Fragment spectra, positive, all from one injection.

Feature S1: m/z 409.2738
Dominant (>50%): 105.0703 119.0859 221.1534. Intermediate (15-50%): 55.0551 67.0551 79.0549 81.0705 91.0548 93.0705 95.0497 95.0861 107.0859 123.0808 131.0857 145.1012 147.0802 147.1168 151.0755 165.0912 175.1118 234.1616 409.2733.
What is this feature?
Ion C27H37O3+, likely [M+H]+ of C27H36O3; structure open. Class: Prenol lipids. Collision energy 27.5.
Candidates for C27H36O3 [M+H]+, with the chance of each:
- Apo-10'-violaxanthal, CC(C=CC=O)=CC=CC=C(C)C=CC=C(C)C=CC12OC1(C)CC(O)CC2(C)C: 0.23
- CC(C=CC=O)=CC=CC=C(C)C=CC=C(C)C1C=C2C(C)(C)CC(O)CC2(C)O1 (in silico): 0.05
- CC(=O)CCCC(C)(C)C(=O)C=CC(C)=CC=CC(C)=CC=CC=C(C)C=CC=O: 0.03
- not listed: 0.69
Peaks:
- 409.2733 precursor
- 234.1616 C15H22O2+•
- 221.1534 C14H21O2+
- 175.1118 C12H15O+
- 165.0912 C10H13O2+
- 151.0755 C9H11O2+
- 147.1168 C11H15+
- 147.0802 C10H11O+
- 145.1012 C11H13+
- 131.0857 C10H11+
- 123.0808 C8H11O+
- 119.0859 C9H11+
- 107.0859 C8H11+
- 105.0703 C8H9+
- 95.0861 C7H11+
- 95.0497 C6H7O+
- 93.0705 C7H9+
- 91.0548 C7H7+
- 81.0705 C6H9+
- 79.0549 C6H7+
- 67.0551 C5H7+
- 55.0551 C4H7+

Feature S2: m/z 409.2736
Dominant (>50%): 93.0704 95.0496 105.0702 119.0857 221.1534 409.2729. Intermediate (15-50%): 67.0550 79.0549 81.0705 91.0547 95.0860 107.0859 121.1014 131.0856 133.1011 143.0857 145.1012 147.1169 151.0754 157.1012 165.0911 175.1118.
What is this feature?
Ion C27H37O3+, likely [M+H]+ of C27H36O3; structure open. Class: Prenol lipids. Collision energy 27.5.
Candidates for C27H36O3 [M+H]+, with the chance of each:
- Apo-10'-violaxanthal, CC(C=CC=O)=CC=CC=C(C)C=CC=C(C)C=CC12OC1(C)CC(O)CC2(C)C: 0.23
- CC(C=CC=O)=CC=CC=C(C)C=CC=C(C)C1C=C2C(C)(C)CC(O)CC2(C)O1 (in silico): 0.05
- CC(=O)CCCC(C)(C)C(=O)C=CC(C)=CC=CC(C)=CC=CC=C(C)C=CC=O: 0.03
- not listed: 0.69
Peaks:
- 409.2729 precursor
- 221.1534 C14H21O2+
- 175.1118 C12H15O+
- 165.0911 C10H13O2+
- 157.1012 C12H13+
- 151.0754 C9H11O2+
- 147.1169 C11H15+
- 145.1012 C11H13+
- 143.0857 C11H11+
- 133.1011 C10H13+
- 131.0856 C10H11+
- 121.1014 C9H13+
- 119.0857 C9H11+
- 107.0859 C8H11+
- 105.0702 C8H9+
- 95.0860 C7H11+
- 95.0496 C6H7O+
- 93.0704 C7H9+
- 91.0547 C7H7+
- 81.0705 C6H9+
- 79.0549 C6H7+
- 67.0550 C5H7+

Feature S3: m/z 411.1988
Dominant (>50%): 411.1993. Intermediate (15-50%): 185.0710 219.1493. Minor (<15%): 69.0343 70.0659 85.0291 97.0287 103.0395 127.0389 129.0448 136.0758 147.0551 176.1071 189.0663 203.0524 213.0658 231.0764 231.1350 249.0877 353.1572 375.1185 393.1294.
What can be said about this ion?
Small ions: 136.0758 C8H10NO+, 129.0448 C8H5N2+, 127.0389 C6H7O3+, 103.0395 C4H7O3+, 97.0287 C5H5O2+. Ranked ion formulas (unconfirmed): C17H27N6O6+ 0.10. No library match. Collision energy 27.5.

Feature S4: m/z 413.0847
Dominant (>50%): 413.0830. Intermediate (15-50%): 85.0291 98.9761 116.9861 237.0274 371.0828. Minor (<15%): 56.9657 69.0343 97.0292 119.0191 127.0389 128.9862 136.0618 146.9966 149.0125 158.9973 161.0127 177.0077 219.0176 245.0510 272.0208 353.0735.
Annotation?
Small ions: 136.0618 C5H6N5+, 127.0389 C6H7O3+. Formula: undetermined. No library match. Collision energy 27.5.

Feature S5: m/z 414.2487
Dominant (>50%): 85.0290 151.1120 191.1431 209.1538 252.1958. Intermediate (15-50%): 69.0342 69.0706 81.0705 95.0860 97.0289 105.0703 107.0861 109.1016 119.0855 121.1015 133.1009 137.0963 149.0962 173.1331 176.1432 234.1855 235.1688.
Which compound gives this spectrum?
Ion C21H36NO7+, likely [M+H]+ of C21H35NO7; structure open. Collision energy 27.5.
Peaks:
- 252.1958 C15H26NO2+
- 234.1855 C15H24NO+
- 209.1538 C13H21O2+
- 191.1431 C13H19O+
- 176.1432 C12H18N+
- 173.1331 C13H17+
- 151.1120 C10H15O+
- 149.0962 C10H13O+
- 137.0963 C9H13O+
- 133.1009 C10H13+
- 121.1015 C9H13+
- 119.0855 C9H11+
- 109.1016 C8H13+
- 107.0861 C8H11+
- 105.0703 C8H9+
- 97.0289 C5H5O2+
- 95.0860 C7H11+
- 85.0290 C4H5O2+
- 81.0705 C6H9+
- 69.0706 C5H9+
- 69.0342 C4H5O+

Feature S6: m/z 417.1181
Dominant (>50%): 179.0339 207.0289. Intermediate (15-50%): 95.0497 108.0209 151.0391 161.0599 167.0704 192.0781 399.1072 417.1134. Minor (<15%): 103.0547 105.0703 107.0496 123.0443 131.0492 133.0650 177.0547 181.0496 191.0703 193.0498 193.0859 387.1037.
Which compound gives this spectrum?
Ion C21H21O9+, likely [M+H]+ of C21H20O9; structure open. Collision energy 27.5.
Candidates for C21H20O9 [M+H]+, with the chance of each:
- Cleomiscosin C, COc1cc(C2Oc3c(OC)cc4ccc(=O)oc4c3OC2CO)cc(OC)c1O: 0.08
- COc1cc2ccc(=O)oc2c2c1OC(CO)C(c1ccc(O)c(OC)c1OC)O2: 0.03
- not listed: 0.89
Peaks:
- 207.0289 C10H7O5+
- 193.0859 C11H13O3+
- 193.0498 C10H9O4+
- 192.0781 C11H12O3+•
- 191.0703 C11H11O3+
- 181.0496 C9H9O4+
- 179.0339 C9H7O4+
- 177.0547 C10H9O3+
- 167.0704 C9H11O3+
- 161.0599 C10H9O2+
- 151.0391 C8H7O3+
- 133.0650 C9H9O+
- 131.0492 C9H7O+
- 123.0443 C7H7O2+
- 108.0209 C6H4O2+•
- 107.0496 C7H7O+
- 105.0703 C8H9+
- 103.0547 C8H7+
- 95.0497 C6H7O+

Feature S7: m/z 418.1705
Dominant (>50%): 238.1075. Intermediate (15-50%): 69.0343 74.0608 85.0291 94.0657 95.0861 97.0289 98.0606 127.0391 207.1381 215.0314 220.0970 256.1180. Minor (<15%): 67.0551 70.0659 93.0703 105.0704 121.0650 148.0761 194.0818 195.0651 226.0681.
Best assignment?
Ion C18H28NO10+, likely [M+H]+ of C18H27NO10; structure open. Collision energy 27.5.
Peaks:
- 256.1180 C12H18NO5+
- 238.1075 C12H16NO4+
- 220.0970 C12H14NO3+
- 207.1381 C13H19O2+
- 195.0651 C10H11O4+
- 194.0818 C10H12NO3+
- 148.0761 C9H10NO+
- 127.0391 C6H7O3+
- 121.0650 C8H9O+
- 105.0704 C8H9+
- 98.0606 C5H8NO+
- 97.0289 C5H5O2+
- 95.0861 C7H11+
- 94.0657 C6H8N+
- 93.0703 C7H9+
- 85.0291 C4H5O2+
- 74.0608 C3H8NO+
- 70.0659 C4H8N+
- 69.0343 C4H5O+
- 67.0551 C5H7+

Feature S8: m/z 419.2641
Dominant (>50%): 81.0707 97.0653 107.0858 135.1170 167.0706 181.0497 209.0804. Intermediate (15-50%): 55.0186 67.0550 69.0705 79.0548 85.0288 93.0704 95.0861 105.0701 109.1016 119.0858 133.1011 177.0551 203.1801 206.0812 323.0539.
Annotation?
Ion C21H39O8+, likely [M+H]+ of C21H38O8; structure open. Collision energy 27.5.
Peaks:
- 209.0804 C11H13O4+
- 203.1801 C15H23+
- 181.0497 C9H9O4+
- 177.0551 C10H9O3+
- 167.0706 C9H11O3+
- 135.1170 C10H15+
- 133.1011 C10H13+
- 119.0858 C9H11+
- 109.1016 C8H13+
- 107.0858 C8H11+
- 105.0701 C8H9+
- 97.0653 C6H9O+
- 95.0861 C7H11+
- 93.0704 C7H9+
- 85.0288 C4H5O2+
- 81.0707 C6H9+
- 79.0548 C6H7+
- 69.0705 C5H9+
- 67.0550 C5H7+
- 55.0186 C3H3O+

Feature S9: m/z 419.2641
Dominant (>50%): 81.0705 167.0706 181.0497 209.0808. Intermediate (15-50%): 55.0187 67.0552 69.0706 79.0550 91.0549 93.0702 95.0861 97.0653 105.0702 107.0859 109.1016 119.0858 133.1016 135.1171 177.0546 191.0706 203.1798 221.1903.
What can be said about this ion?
Ion C21H39O8+, likely [M+H]+ of C21H38O8; structure open. Collision energy 27.5.
Peaks:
- 221.1903 C15H25O+
- 209.0808 C11H13O4+
- 203.1798 C15H23+
- 191.0706 C11H11O3+
- 181.0497 C9H9O4+
- 177.0546 C10H9O3+
- 167.0706 C9H11O3+
- 135.1171 C10H15+
- 133.1016 C10H13+
- 119.0858 C9H11+
- 109.1016 C8H13+
- 107.0859 C8H11+
- 105.0702 C8H9+
- 97.0653 C6H9O+
- 95.0861 C7H11+
- 93.0702 C7H9+
- 91.0549 C7H7+
- 81.0705 C6H9+
- 79.0550 C6H7+
- 69.0706 C5H9+
- 67.0552 C5H7+
- 55.0187 C3H3O+

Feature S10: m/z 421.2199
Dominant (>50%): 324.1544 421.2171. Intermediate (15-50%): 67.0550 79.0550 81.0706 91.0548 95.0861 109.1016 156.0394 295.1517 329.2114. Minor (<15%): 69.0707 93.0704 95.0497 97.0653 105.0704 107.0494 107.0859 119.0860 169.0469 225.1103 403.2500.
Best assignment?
Small ions: 119.0860 C9H11+, 109.1016 C8H13+, 107.0859 C8H11+, 107.0494 C7H7O+, 105.0704 C8H9+, 97.0653 C6H9O+, 95.0861 C7H11+, 95.0497 C6H7O+, 93.0704 C7H9+, 91.0548 C7H7+. Ranked ion formulas (unconfirmed): C21H34NaO7+ 0.19. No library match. Collision energy 27.5.

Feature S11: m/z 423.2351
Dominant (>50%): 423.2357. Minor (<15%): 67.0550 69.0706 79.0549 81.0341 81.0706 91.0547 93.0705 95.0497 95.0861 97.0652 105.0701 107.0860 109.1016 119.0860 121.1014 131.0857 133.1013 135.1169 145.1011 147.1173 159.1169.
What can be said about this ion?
Best ion formula, uncertain: C21H36NaO7+. This spectrum alone may not be enough to confirm it. Collision energy 27.5.
Peaks:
- 423.2357 precursor
- 159.1169 C12H15+
- 147.1173 C11H15+
- 145.1011 C11H13+
- 135.1169 C10H15+
- 133.1013 C10H13+
- 131.0857 C10H11+
- 121.1014 C9H13+
- 119.0860 C9H11+
- 109.1016 C8H13+
- 107.0860 C8H11+
- 105.0701 C8H9+
- 97.0652 C6H9O+
- 95.0861 C7H11+
- 95.0497 C6H7O+
- 93.0705 C7H9+
- 91.0547 C7H7+
- 81.0706 C6H9+
- 81.0341 C5H5O+
- 79.0549 C6H7+
- 69.0706 C5H9+
- 67.0550 C5H7+

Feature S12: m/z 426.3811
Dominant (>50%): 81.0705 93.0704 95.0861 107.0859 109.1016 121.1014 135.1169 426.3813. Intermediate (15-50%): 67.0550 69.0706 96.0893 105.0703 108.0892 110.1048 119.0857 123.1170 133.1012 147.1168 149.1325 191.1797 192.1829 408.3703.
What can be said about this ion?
Small ions: 149.1325 C11H17+, 147.1168 C11H15+, 135.1169 C10H15+, 133.1012 C10H13+, 123.1170 C9H15+, 121.1014 C9H13+, 119.0857 C9H11+, 109.1016 C8H13+, 107.0859 C8H11+, 105.0703 C8H9+, 95.0861 C7H11+, 93.0704 C7H9+, 81.0705 C6H9+. Formula: undetermined. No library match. Collision energy 27.5.

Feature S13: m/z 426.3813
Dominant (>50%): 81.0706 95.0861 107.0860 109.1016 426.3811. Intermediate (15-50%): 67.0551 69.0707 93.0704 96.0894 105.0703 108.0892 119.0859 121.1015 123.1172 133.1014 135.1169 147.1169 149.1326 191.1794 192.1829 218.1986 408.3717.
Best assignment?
Precursor loses H2O to 408.3717. Small ions: 149.1326 C11H17+, 147.1169 C11H15+, 135.1169 C10H15+, 133.1014 C10H13+, 123.1172 C9H15+, 121.1015 C9H13+, 119.0859 C9H11+, 109.1016 C8H13+, 107.0860 C8H11+, 105.0703 C8H9+, 95.0861 C7H11+, 93.0704 C7H9+. Formula: undetermined. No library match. Collision energy 27.5.

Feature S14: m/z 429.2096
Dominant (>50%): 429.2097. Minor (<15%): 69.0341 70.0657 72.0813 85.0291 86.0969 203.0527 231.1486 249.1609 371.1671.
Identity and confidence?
Small ions: 86.0969 C5H12N+, 72.0813 C4H10N+, 70.0657 C4H8N+, 69.0341 C4H5O+. Formula: undetermined. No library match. Collision energy 27.5.

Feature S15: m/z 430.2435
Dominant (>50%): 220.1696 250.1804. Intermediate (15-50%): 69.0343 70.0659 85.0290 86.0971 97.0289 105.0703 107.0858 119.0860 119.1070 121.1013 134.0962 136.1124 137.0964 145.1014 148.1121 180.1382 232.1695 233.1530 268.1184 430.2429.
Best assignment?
Best ion formula, uncertain: C21H36NO8+. Collision energy 27.5.
Peaks:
- 430.2429 precursor
- 268.1184 C13H18NO5+
- 250.1804 C15H24NO2+
- 232.1695 C15H22NO+
- 220.1696 C14H22NO+
- 180.1382 C11H18NO+
- 148.1121 C10H14N+
- 145.1014 C11H13+
- 137.0964 C9H13O+
- 136.1124 C9H14N+
- 134.0962 C9H12N+
- 121.1013 C9H13+
- 119.1070 C6H15O2+
- 119.0860 C9H11+
- 107.0858 C8H11+
- 105.0703 C8H9+
- 97.0289 C5H5O2+
- 86.0971 C5H12N+
- 85.0290 C4H5O2+
- 70.0659 C4H8N+
- 69.0343 C4H5O+

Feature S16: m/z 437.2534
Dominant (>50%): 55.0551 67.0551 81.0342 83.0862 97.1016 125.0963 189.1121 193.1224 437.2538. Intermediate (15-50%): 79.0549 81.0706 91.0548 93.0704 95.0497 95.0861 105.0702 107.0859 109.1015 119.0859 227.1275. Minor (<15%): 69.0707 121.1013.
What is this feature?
Small ions: 125.0963 C8H13O+, 121.1013 C9H13+, 119.0859 C9H11+, 109.1015 C8H13+, 107.0859 C8H11+, 105.0702 C8H9+, 97.1016 C7H13+, 95.0861 C7H11+, 95.0497 C6H7O+, 93.0704 C7H9+, 91.0548 C7H7+, 83.0862 C6H11+, 81.0706 C6H9+, 81.0342 C5H5O+, 79.0549 C6H7+. Formula: undetermined. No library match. Collision energy 27.5.

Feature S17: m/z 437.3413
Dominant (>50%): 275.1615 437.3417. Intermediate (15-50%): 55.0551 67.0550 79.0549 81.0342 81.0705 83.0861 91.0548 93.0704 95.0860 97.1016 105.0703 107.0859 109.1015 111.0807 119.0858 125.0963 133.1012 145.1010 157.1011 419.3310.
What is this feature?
The ion is C30H45O2+. Collision energy 27.5.
Peaks:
- 437.3417 precursor
- 419.3310 C30H43O+ (loss of H2O)
- 157.1011 C12H13+
- 145.1010 C11H13+
- 133.1012 C10H13+
- 125.0963 C8H13O+
- 119.0858 C9H11+
- 111.0807 C7H11O+
- 109.1015 C8H13+
- 107.0859 C8H11+
- 105.0703 C8H9+
- 97.1016 C7H13+
- 95.0860 C7H11+
- 93.0704 C7H9+
- 91.0548 C7H7+
- 83.0861 C6H11+
- 81.0705 C6H9+
- 81.0342 C5H5O+
- 79.0549 C6H7+
- 67.0550 C5H7+
- 55.0551 C4H7+

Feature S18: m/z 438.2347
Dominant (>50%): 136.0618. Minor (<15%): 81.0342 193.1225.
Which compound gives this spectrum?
Ion C20H32N5O6+, likely [M+H]+ of C20H31N5O6; structure open. Collision energy 27.5.
Peaks:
- 193.1225 C12H17O2+
- 136.0618 C5H6N5+
- 81.0342 C5H5O+

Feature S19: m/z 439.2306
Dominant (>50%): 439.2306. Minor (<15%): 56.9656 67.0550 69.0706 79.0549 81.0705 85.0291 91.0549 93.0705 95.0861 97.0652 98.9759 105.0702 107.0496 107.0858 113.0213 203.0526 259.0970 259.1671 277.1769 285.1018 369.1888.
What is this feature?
Best ion formula, uncertain: C21H36NaO8+. Collision energy 27.5.
Peaks:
- 439.2306 precursor
- 369.1888 C17H30NaO7+ (loss of C4H6O)
- 259.1671 C15H24NaO2+
- 203.0526 C6H12NaO6+
- 113.0213 C3H6NaO3+
- 107.0858 C8H11+
- 107.0496 C7H7O+
- 105.0702 C8H9+
- 97.0652 C6H9O+
- 95.0861 C7H11+
- 93.0705 C7H9+
- 91.0549 C7H7+
- 85.0291 C4H5O2+
- 81.0705 C6H9+
- 79.0549 C6H7+
- 69.0706 C5H9+
- 67.0550 C5H7+

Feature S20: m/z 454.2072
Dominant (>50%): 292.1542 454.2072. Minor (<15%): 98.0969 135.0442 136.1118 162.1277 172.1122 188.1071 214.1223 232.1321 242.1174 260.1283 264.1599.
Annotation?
Best ion formula, uncertain: C22H32NO9+. Collision energy 27.5.
Peaks:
- 454.2072 precursor
- 292.1542 C16H22NO4+
- 264.1599 C15H22NO3+
- 260.1283 C15H18NO3+
- 242.1174 C15H16NO2+
- 214.1223 C14H16NO+
- 188.1071 C12H14NO+
- 172.1122 C12H14N+
- 162.1277 C11H16N+
- 136.1118 C9H14N+
- 135.0442 C8H7O2+
- 98.0969 C6H12N+

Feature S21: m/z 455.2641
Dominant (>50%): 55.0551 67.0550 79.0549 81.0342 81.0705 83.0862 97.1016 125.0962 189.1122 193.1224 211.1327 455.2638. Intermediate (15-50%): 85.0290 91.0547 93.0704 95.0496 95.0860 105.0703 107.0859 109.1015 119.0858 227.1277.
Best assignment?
Ion C24H39O8+, likely [M+H]+ of C24H38O8; structure open. Collision energy 27.5.
Peaks:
- 455.2638 precursor
- 227.1277 C12H19O4+
- 211.1327 C12H19O3+
- 193.1224 C12H17O2+
- 189.1122 C9H17O4+
- 125.0962 C8H13O+
- 119.0858 C9H11+
- 109.1015 C8H13+
- 107.0859 C8H11+
- 105.0703 C8H9+
- 97.1016 C7H13+
- 95.0860 C7H11+
- 95.0496 C6H7O+
- 93.0704 C7H9+
- 91.0547 C7H7+
- 85.0290 C4H5O2+
- 83.0862 C6H11+
- 81.0705 C6H9+
- 81.0342 C5H5O+
- 79.0549 C6H7+
- 67.0550 C5H7+
- 55.0551 C4H7+

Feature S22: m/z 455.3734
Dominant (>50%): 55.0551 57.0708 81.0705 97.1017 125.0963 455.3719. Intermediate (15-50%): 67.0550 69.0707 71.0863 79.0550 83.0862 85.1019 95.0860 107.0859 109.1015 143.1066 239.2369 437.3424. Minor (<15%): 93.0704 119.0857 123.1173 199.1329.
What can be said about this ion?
Best ion formula, uncertain: C27H51O5+. Class: Glycerolipids. Collision energy 27.5.
Peaks:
- 455.3719 precursor
- 239.2369 C16H31O+
- 199.1329 C11H19O3+
- 143.1066 C8H15O2+
- 125.0963 C8H13O+
- 123.1173 C9H15+
- 119.0857 C9H11+
- 109.1015 C8H13+
- 107.0859 C8H11+
- 97.1017 C7H13+
- 95.0860 C7H11+
- 93.0704 C7H9+
- 85.1019 C6H13+
- 83.0862 C6H11+
- 81.0705 C6H9+
- 79.0550 C6H7+
- 71.0863 C5H11+
- 69.0707 C5H9+
- 67.0550 C5H7+
- 57.0708 C4H9+
- 55.0551 C4H7+

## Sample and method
Study organism: Hydrangea macrophylla
Acquired on: Q Exactive
Project: Reference metabolome of Hydrangea macrophylla, several tissues, redundant spectra removed
